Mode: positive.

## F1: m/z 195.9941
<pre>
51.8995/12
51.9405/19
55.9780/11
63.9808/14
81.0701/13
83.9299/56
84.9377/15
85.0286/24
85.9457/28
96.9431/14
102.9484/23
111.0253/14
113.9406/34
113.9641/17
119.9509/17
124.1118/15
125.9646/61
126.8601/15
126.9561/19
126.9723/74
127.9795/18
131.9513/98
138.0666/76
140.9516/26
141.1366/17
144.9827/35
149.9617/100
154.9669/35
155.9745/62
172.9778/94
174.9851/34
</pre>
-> Likely inorganic or metal-containing ion. RT 9.2 min.

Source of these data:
Organism or sample type: Homo sapiens
Mass spectrometer: Q Exactive
Study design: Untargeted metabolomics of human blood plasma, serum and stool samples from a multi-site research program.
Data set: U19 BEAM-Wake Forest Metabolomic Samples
Tags: Serum, Plasma, Fecal
